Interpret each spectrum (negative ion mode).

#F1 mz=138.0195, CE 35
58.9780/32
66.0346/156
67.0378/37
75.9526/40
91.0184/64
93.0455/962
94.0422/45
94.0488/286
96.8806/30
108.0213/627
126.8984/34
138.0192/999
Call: The ion is C6H4NO3-. A better scan would help confirm this. Elutes at 2.8 min.

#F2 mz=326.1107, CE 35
59.0135/56 C2H3O2-
134.0468/999 C5H4N5- deprotonated adenine
193.0361/24
207.0516/23
Call: Likely Adenosine, Nc1ncnc2c1ncn2C1OC(CO)C(O)C1O (C10H13N5O4, [M+CH3COO]-). Elutes at 2.8 min.
Ranked candidates for C10H13N5O4 [M+CH3COO]-: Adenosine, Nc1ncnc2c1ncn2C1OC(CO)C(O)C1O (0.72); something else (0.28)

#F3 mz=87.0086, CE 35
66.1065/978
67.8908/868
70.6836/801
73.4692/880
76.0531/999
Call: The ion is C3H3O3-. May be an in-source fragment. Some main peaks are unassigned, so the spectrum may be mixed. Elutes at 2.9 min.

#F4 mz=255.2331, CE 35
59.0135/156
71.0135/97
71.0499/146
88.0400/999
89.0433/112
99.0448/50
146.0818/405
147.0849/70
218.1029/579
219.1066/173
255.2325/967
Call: Likely formula C16H32O2 ([M-H]-, ion C16H31O2-). Some main peaks are unassigned, so the spectrum may be mixed. Elutes at 2.8 min.

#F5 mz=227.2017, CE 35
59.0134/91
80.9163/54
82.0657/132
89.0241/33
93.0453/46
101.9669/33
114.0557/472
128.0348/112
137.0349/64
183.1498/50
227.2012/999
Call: Likely formula C14H28O2 ([M-H]-, ion C14H27O2-). Elutes at 2.8 min.

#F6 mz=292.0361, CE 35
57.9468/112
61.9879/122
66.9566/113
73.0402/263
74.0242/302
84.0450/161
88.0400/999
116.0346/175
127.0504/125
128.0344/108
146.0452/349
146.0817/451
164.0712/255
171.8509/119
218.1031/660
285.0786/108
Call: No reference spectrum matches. No confident formula. Elutes at 2.8 min.

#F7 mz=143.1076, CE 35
59.0135/999 C2H3O2- (loss of C6H12)
143.1073/549 C8H15O2- (precursor)
Call: Likely formula C8H16O2 ([M-H]-, ion C8H15O2-). A better scan would help confirm this. Elutes at 2.8 min.
Ranked candidates for C8H16O2 [M-H]-: Hexyl acetate, CCCCCCOC(C)=O (0.22); something else (0.78)

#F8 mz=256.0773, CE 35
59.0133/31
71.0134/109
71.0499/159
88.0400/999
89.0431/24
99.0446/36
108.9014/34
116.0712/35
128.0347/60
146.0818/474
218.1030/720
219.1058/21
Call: Likely pantothenic acid, CC(C)(CO)C(O)C(=O)NCCC(=O)O (C9H17NO5, [M+Cl]-). Likely class: Organooxygen compounds. What was isolated is the M+2 isotope of that ion. Elutes at 2.8 min.

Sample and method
Species: Vibrio cholerae
Acquired on: Thermo Fusion Orbitrap
This injection: material: bacterial cells; strain: N16961 background; genotype: wild type; method: hilic neg; sample source: Bacterial origin
Project: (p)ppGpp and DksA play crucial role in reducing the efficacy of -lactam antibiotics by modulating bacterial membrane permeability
